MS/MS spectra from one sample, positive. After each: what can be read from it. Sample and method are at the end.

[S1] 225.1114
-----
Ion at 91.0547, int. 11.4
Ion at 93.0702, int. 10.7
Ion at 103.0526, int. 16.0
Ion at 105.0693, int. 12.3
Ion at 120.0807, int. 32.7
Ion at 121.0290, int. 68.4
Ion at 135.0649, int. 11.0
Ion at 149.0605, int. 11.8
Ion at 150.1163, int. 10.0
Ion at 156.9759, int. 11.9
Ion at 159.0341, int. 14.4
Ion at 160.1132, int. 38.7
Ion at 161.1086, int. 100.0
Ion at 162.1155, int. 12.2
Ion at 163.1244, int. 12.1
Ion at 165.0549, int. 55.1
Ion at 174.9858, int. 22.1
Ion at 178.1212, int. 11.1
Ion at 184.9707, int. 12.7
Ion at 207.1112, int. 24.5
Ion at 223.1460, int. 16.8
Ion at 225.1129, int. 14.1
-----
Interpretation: Neutral losses: C5H8O4 to 93.0702. RT 0.8 min.

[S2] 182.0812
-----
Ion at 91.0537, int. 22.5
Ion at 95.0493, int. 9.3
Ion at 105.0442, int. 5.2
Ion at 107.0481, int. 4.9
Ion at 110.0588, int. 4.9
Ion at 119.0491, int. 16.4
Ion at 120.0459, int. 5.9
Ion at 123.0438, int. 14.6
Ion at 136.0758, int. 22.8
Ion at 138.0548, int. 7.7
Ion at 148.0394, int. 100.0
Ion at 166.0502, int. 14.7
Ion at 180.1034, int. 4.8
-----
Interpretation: [M+H]+ of C9H11NO3, probably Tyrosine, NC(Cc1ccc(O)cc1)C(=O)O. Likely class: Carboxylic acids and derivatives. RT 0.4 min.
Annotated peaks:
  91.0537 C7H7+ benzyl/tropylium
  95.0493 C6H7O+ (loss of C3H5NO2)
  119.0491 C8H7O+ (loss of CH5NO2)
  120.0459 C7H6NO+ (loss of C2H6O2)
  123.0438 C7H7O2+ (loss of C2H5NO)
  136.0758 C8H10NO+ tyrosine immonium
  138.0548 C7H8NO2+ (loss of C2H4O)
  148.0394 C8H6NO2+ (loss of CH6O)
  166.0502 C8H8NO3+ (loss of CH4)
Chance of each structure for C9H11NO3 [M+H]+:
  Tyrosine, NC(Cc1ccc(O)cc1)C(=O)O: 0.71
  not listed: 0.29

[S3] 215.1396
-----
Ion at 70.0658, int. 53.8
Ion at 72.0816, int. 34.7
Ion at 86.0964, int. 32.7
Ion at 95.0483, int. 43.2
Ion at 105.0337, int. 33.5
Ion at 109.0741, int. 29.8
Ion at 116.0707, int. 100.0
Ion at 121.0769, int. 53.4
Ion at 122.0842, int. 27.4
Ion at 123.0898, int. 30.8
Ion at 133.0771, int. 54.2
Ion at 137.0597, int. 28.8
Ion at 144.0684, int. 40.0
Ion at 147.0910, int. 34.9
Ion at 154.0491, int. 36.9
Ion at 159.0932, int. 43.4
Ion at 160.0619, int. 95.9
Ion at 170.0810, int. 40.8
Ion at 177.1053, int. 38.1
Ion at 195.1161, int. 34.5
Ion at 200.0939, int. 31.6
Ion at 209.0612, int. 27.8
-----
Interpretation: Ion C10H19N2O3+, likely [M+H]+ of C10H18N2O3; structure open. Likely class: Carboxylic acids and derivatives. A better scan would help confirm this. RT 0.5 min.
Annotated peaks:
  70.0658 C4H8N+
  72.0816 C4H10N+
  86.0964 C5H12N+
  95.0483 C6H7O+
  105.0337 C7H5O+
  116.0707 C5H10NO2+ (loss of C5H9NO)
  121.0769 C7H9N2+ (loss of C3H10O3)
  133.0771 C8H9N2+ (loss of C2H10O3)
  137.0597 C8H9O2+ (loss of C2H10N2O)
  144.0684 C6H10NO3+ (loss of C4H9N)
  147.0910 C9H11N2+ (loss of CH8O3)
  170.0810 C8H12NO3+ (loss of C2H7N)

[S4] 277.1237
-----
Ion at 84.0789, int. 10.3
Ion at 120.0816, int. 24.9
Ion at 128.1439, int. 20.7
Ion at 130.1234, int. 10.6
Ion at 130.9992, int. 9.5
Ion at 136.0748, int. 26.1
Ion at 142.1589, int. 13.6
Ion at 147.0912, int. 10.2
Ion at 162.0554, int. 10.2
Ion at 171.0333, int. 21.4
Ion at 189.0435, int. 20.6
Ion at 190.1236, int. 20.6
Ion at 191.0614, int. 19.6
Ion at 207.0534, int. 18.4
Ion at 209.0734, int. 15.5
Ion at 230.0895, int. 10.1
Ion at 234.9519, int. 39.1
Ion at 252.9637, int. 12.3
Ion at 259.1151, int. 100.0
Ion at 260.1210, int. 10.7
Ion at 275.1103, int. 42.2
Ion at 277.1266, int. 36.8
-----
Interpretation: Neutral losses: H2O to 259.1151. Low-mass fragments fit 142.1589 C9H20N+, 128.1439 C8H18N+. RT 0.7 min.

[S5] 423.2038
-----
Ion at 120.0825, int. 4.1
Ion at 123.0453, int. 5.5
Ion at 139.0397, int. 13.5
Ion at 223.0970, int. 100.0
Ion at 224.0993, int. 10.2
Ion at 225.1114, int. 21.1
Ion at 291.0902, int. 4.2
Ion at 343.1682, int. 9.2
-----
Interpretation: Ion formula probably C20H32NaO8+. Likely class: Macrolides and analogues. RT 1.7 min.
Annotated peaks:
  123.0453 C7H7O2+
  139.0397 C7H7O3+

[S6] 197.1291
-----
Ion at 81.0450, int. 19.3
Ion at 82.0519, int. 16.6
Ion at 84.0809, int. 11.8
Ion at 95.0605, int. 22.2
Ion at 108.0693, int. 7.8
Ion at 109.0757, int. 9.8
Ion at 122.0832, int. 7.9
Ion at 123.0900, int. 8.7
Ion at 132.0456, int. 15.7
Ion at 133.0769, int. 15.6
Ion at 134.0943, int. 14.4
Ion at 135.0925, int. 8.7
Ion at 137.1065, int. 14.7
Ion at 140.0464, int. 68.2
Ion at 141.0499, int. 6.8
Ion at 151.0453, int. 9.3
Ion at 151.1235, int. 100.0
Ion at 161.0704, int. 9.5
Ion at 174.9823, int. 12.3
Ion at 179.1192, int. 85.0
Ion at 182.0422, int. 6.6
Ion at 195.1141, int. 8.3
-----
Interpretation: Ion C10H17N2O2+, likely [M+H]+ of C10H16N2O2; structure open. RT 0.8 min.
Annotated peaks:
  81.0450 C4H5N2+
  84.0809 C5H10N+
  95.0605 C5H7N2+
  109.0757 C6H9N2+ (loss of C4H8O2)
  133.0769 C8H9N2+ (loss of C2H8O2)
  135.0925 C8H11N2+ (loss of C2H6O2)
  137.1065 C8H13N2+ (loss of C2H4O2)
  151.1235 C9H15N2+ (loss of CH2O2)
  179.1192 C10H15N2O+ (loss of H2O)

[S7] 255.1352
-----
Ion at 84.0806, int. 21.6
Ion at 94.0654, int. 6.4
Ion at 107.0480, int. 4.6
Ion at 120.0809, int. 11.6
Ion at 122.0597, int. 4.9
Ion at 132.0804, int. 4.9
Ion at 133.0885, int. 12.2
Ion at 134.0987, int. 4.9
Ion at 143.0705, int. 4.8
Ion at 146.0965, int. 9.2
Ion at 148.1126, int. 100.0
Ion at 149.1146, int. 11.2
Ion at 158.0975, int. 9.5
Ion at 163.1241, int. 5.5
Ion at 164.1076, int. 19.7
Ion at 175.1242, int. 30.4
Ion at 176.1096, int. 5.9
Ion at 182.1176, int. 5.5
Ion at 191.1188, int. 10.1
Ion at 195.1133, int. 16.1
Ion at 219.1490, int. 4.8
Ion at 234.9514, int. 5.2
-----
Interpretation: Ion C12H19N2O4+, likely [M+H]+ of C12H18N2O4; structure open. RT 0.6 min.
Annotated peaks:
  84.0806 C5H10N+
  94.0654 C6H8N+
  120.0809 C8H10N+
  122.0597 C7H8NO+
  132.0804 C9H10N+
  133.0885 C6H13O3+
  134.0987 C9H12N+
  143.0705 C7H11O3+
  146.0965 C10H12N+
  148.1126 C10H14N+
  158.0975 C11H12N+ (loss of CH7NO4)
  163.1241 C10H15N2+ (loss of C2H4O4)
  164.1076 C10H14NO+ (loss of C2H5NO3)
  175.1242 C11H15N2+ (loss of CH4O4)
  176.1096 C11H14NO+ (loss of CH5NO3)
  182.1176 C10H16NO2+ (loss of C2H3NO2)
  191.1188 C11H15N2O+ (loss of CH2O2 + H2O)
  195.1133 C10H15N2O2+ (loss of C2H4O2)
Chance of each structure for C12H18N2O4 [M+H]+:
  pyrraline, NC(CCCCn1c(C=O)ccc1CO)C(=O)O: 0.30
  not listed: 0.70

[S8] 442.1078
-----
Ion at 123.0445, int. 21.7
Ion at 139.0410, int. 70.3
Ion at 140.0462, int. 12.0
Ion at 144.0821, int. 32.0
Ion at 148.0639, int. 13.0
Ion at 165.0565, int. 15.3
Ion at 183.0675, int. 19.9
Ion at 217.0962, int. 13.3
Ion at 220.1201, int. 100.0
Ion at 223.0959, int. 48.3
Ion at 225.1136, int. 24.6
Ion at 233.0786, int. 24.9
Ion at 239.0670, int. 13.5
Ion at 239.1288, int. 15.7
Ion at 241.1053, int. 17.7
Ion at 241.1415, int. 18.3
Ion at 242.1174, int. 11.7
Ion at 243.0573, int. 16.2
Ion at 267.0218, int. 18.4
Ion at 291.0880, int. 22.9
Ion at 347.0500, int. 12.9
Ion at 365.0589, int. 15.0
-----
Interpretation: Candidate ion formulas, none certain: C21H20N3O6S+, score 0.15. RT 1.5 min.

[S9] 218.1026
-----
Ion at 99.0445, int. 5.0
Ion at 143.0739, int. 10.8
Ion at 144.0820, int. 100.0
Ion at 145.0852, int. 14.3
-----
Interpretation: Ion formula probably C13H16NS+. RT 1.5 min.
Annotated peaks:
  144.0820 C10H10N+ (loss of C3H6S)

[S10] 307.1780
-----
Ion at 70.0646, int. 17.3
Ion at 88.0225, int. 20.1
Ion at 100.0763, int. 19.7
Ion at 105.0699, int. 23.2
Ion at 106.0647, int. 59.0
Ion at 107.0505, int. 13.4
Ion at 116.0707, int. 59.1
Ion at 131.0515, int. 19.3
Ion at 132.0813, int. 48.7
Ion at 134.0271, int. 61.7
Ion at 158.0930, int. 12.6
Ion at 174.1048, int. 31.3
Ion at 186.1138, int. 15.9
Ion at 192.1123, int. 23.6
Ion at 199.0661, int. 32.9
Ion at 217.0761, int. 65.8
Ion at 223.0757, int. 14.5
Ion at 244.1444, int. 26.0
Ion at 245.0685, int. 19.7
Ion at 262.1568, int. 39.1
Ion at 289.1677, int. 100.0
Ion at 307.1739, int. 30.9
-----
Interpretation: Neutral losses: H2O to 289.1677, CH3NO to 262.1568. Low-mass fragments fit 116.0707 C5H10NO2+, 70.0646 C4H8N+. RT 0.9 min.

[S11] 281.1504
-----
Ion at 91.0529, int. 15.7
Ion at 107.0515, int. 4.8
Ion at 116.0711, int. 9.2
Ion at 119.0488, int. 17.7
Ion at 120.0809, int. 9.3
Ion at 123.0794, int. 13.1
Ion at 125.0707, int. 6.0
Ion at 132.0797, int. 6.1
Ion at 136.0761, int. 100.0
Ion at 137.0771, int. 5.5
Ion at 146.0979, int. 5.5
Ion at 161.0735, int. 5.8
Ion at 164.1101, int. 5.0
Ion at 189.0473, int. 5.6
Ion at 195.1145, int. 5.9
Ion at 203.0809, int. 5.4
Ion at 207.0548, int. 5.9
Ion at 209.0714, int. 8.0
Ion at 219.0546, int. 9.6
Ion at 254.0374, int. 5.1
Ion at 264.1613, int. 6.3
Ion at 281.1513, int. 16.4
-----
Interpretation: Ion C14H21N2O4+, likely [M+H]+ of C14H20N2O4; structure open. Likely class: Carboxylic acids and derivatives. RT 0.7 min.
Annotated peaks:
  107.0515 C7H7O+
  116.0711 C5H10NO2+
  119.0488 C8H7O+
  120.0809 C8H10N+
  125.0707 C6H9N2O+
  136.0761 C8H10NO+
  146.0979 C10H12N+
  161.0735 C9H9N2O+
  164.1101 C10H14NO+
  195.1145 C10H15N2O2+ (loss of C4H6O2)
  203.0809 C11H11N2O2+ (loss of C3H10O2)
  281.1513 C14H21N2O4+ (precursor)
Chance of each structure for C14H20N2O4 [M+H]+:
  Tyrosyl-Valine, CC(C)C(NC(=O)C(N)Cc1ccc(O)cc1)C(=O)O: 0.07
  CCCC(NC(=O)C(N)Cc1ccc(O)cc1)C(=O)O (in silico): 0.05
  CCCC(N)C(=O)NC(Cc1ccc(O)cc1)C(=O)O: 0.03
  not listed: 0.85

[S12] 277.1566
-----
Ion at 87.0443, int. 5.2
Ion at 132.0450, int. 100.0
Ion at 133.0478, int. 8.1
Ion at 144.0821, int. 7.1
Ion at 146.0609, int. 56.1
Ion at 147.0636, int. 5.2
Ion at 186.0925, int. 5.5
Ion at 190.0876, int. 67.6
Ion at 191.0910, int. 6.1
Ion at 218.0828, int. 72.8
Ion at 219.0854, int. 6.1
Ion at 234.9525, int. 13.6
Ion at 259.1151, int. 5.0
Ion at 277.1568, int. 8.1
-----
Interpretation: Ion formula probably C15H21N2O3+. RT 1.2 min.
Annotated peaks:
  87.0443 C4H7O2+
  132.0450 C8H6NO+
  144.0821 C10H10N+
  146.0609 C9H8NO+
  186.0925 C12H12NO+ (loss of C3H9NO2)
  190.0876 C11H12NO2+ (loss of C4H9NO)
  218.0828 C12H12NO3+ (loss of C3H9N)
  277.1568 C15H21N2O3+ (precursor)
Chance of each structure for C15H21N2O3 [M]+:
  C[N+](C)(C)CCOC(=O)CC1C(=O)Nc2ccccc21 (in silico): 0.13
  not listed: 0.87

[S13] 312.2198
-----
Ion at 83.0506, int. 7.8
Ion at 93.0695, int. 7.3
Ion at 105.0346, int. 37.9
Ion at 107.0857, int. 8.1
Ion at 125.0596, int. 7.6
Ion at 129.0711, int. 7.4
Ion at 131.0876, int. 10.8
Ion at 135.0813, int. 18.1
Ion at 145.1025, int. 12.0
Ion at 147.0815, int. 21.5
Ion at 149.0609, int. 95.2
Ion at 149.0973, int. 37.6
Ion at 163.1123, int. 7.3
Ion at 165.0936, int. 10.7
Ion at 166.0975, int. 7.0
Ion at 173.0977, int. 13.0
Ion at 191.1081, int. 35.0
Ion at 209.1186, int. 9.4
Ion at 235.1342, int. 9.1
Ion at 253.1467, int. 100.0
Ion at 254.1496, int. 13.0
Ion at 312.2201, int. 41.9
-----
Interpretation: Ion C17H30NO4+, likely [M]+ of C17H30NO4; structure open. RT 1.6 min.
Annotated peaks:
  83.0506 C5H7O+
  93.0695 C7H9+
  105.0346 C7H5O+
  107.0857 C8H11+
  125.0596 C7H9O2+
  129.0711 C10H9+
  131.0876 C10H11+
  135.0813 C9H11O+
  145.1025 C11H13+
  147.0815 C10H11O+
  149.0609 C9H9O2+
  149.0973 C10H13O+
  163.1123 C11H15O+
  165.0936 C10H13O2+
  209.1186 C12H17O3+
  235.1342 C14H19O3+ (loss of C3H11NO)
  253.1467 C14H21O4+ (loss of C3H9N)
  312.2201 C17H30NO4+ (precursor)
Chance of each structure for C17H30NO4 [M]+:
  C[N+](C)(C)CCOC(=O)CC1CCC(=O)C1CC=CCCO (in silico): 0.11
  not listed: 0.89

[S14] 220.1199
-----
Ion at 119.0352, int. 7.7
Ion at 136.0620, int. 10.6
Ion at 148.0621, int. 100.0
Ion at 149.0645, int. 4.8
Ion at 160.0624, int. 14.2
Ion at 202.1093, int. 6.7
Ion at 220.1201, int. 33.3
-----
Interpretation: [M+H]+ of C10H13N5O; best candidate, uncertain: Zeatin, CC(=CCNc1nc[nH]c2ncnc1-2)CO. Likely class: Imidazopyrimidines. RT 0.3 min.
Annotated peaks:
  119.0352 C5H3N4+
  136.0620 C5H6N5+ (loss of C5H8O)
  148.0621 C6H6N5+ (loss of C4H8O)
  160.0624 C7H6N5+ (loss of C3H8O)
  202.1093 C10H12N5+ (loss of H2O)
  220.1201 C10H14N5O+ (precursor)
Chance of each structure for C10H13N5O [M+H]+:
  Zeatin, CC(=CCNc1nc[nH]c2ncnc1-2)CO: 0.58
  3-ethyl-1-(7H-purin-6-yl)azetidin-3-ol, CCC1(O)CN(c2ncnc3nc[nH]c23)C1: 0.09
  not listed: 0.33

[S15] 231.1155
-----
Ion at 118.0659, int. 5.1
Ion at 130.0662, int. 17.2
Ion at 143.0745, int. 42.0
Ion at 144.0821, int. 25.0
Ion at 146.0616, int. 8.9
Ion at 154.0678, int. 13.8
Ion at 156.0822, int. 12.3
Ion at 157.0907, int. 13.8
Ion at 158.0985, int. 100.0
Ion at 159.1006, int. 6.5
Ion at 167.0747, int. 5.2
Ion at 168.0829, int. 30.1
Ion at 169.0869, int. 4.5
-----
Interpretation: [M+H]+ of C13H14N2O2, probably Tetrahydroharman-3-carboxylic acid, CC1NC(C(=O)O)Cc2c1[nH]c1ccccc21. Likely class: Harmala alkaloids. RT 1.7 min.
Annotated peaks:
  118.0659 C8H8N+
  130.0662 C9H8N+ indolylmethyl (quinolinium)
  144.0821 C10H10N+ (loss of C3H5NO2)
  146.0616 C9H8NO+ (loss of C4H7NO)
  154.0678 C11H8N+ (loss of C2H7NO2)
  156.0822 C11H10N+ (loss of C2H5NO2)
  158.0985 C11H12N+ (loss of C2H3NO2)
  168.0829 C12H10N+ (loss of CH5NO2)
Chance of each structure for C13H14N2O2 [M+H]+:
  Tetrahydroharman-3-carboxylic acid, CC1NC(C(=O)O)Cc2c1[nH]c1ccccc21: 0.86
  not listed: 0.14

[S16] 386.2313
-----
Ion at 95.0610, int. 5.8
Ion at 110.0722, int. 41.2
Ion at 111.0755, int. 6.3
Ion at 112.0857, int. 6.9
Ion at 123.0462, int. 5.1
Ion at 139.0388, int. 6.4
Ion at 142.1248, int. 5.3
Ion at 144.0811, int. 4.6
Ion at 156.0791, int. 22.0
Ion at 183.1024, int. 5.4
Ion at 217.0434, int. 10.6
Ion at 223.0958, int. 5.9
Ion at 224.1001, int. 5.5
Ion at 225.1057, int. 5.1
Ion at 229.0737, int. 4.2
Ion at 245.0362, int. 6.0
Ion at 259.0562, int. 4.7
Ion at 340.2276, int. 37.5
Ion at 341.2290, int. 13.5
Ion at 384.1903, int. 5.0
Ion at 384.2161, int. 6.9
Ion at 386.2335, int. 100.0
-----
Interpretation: Neutral losses: CH2O2 to 340.2276. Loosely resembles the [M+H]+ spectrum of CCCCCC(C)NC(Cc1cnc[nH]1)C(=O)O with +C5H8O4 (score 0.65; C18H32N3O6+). RT 1.7 min.

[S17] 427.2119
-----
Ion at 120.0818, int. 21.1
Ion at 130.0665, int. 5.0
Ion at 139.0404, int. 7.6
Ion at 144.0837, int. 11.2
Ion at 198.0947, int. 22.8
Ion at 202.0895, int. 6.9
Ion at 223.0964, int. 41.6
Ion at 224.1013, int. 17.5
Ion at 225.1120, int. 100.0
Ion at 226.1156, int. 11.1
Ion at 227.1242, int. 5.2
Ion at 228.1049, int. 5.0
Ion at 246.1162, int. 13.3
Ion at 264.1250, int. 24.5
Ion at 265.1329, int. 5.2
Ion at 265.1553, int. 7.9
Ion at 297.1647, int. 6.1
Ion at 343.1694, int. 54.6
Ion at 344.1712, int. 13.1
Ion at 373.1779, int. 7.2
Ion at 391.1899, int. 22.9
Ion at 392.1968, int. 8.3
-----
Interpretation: Neutral losses: 2 H2O to 391.1899. RT 1.7 min.

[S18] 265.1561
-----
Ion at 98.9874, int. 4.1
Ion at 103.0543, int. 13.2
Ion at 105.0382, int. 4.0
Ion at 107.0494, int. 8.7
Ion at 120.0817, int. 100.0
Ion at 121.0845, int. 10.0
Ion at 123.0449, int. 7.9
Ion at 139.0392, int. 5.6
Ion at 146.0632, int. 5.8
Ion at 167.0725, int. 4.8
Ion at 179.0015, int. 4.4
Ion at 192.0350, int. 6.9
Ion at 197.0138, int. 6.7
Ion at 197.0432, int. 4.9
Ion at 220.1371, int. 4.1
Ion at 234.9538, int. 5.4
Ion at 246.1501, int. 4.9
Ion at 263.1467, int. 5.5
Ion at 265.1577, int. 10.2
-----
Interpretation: Ion C14H21N2O3+, likely [M+H]+ of C14H20N2O3; structure open. Likely class: Carboxylic acids and derivatives. RT 1.4 min.
Annotated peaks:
  103.0543 C8H7+
  107.0494 C7H7O+
  120.0817 C8H10N+
  123.0449 C7H7O2+
  139.0392 C7H7O3+
  167.0725 C9H11O3+ (loss of C5H10N2)
  220.1371 C13H18NO2+ (loss of CH3NO)
  265.1577 C14H21N2O3+ (precursor)

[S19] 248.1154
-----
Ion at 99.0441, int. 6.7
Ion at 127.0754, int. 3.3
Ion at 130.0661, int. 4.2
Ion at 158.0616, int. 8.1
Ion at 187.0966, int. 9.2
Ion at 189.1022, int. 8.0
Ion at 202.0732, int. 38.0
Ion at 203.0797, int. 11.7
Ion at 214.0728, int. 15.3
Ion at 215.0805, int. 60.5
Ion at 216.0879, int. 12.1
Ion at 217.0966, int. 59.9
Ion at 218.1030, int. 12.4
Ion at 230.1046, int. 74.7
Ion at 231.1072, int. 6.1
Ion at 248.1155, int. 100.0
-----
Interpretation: Ion C11H14N5O2+, likely [M+H]+ of C11H13N5O2; structure open. A better scan would help confirm this. RT 0.9 min.
Annotated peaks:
  99.0441 C5H7O2+
  127.0754 C7H11O2+
  130.0661 C9H8N+
  202.0732 C9H8N5O+ (loss of C2H6O)
  214.0728 C10H8N5O+ (loss of CH6O)
  216.0879 C10H10N5O+ (loss of CH4O)
  218.1030 C10H12N5O+ (loss of CH2O)
  230.1046 C11H12N5O+ (loss of H2O)
  248.1155 C11H14N5O2+ (precursor)
Chance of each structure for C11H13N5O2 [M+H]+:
  CC(CO)c1cn2c3nc[nH]c3c(=O)n(C)c2n1 (in silico): 0.12
  not listed: 0.88

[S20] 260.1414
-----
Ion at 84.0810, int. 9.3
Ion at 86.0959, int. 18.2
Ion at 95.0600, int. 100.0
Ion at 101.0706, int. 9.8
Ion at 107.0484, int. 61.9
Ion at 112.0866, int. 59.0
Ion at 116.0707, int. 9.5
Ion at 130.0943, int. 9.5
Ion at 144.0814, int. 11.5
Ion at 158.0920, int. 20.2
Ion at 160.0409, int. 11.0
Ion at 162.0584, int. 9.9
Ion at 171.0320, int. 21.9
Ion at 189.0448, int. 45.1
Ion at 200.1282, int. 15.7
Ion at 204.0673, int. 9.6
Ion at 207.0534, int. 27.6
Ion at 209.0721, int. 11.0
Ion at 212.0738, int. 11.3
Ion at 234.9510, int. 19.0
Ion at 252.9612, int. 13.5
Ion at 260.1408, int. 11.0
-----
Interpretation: Low-mass fragments fit 116.0707 C5H10NO2+, 101.0706 C4H9N2O+, 86.0959 C5H12N+, 84.0810 C5H10N+. Candidate ion formulas, none certain: C14H18N3O2+, score 0.12. RT 0.8 min.

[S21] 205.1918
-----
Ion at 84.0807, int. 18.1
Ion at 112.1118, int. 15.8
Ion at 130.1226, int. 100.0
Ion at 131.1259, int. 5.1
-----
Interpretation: [M+H]+ of C10H24N2O2; best candidate, uncertain: 3-[4-(3-hydroxypropylamino)butylamino]propan-1-ol, OCCCNCCCCNCCCO. Likely class: Organonitrogen compounds. RT 0.3 min.
Annotated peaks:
  84.0807 C5H10N+
  112.1118 C7H14N+ (loss of C3H11NO2)
  130.1226 C7H16NO+ (loss of C3H9NO)
Chance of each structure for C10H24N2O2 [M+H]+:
  3-[4-(3-hydroxypropylamino)butylamino]propan-1-ol, OCCCNCCCCNCCCO: 0.68
  not listed: 0.32

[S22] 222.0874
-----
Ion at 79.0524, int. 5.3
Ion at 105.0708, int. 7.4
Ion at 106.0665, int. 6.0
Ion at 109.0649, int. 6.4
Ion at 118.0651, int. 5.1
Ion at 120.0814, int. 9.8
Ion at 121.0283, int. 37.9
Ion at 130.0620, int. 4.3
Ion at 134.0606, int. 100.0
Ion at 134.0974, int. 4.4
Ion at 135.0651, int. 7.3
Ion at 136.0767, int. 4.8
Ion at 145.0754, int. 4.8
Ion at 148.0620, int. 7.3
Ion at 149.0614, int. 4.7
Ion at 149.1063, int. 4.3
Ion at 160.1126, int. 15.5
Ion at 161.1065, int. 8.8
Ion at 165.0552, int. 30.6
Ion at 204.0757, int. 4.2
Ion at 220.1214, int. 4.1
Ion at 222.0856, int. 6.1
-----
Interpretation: Candidate ion formulas, none certain: C10H12N3O3+, score 0.90. If right, neutral C10H11N3O3, [M+H]+. Under C10H12N3O3+: main product ions: 165.0552 C9H9O3+, 149.0614 C9H9O2+, 145.0754 C9H9N2+, 136.0767 C8H10NO+, 134.0974 C9H12N+, 134.0606 C8H8NO+, 130.0620 C4H8N3O2+, 121.0283 C7H5O2+, 120.0814 C8H10N+, 118.0651 C8H8N+, 109.0649 C7H9O+, 106.0665 C7H8N+, 105.0708 C8H9+. RT 0.8 min.

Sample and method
Species: Homo sapiens
Acquired on: impact
This injection: material: feces; method: C18 reverse phase, positive ESI, Bruker Maxis Impact; extract: methanol-water (1:1); clinical group: type 1 diabetes
Dataset: SEED Grants - - Fecal
MassIVE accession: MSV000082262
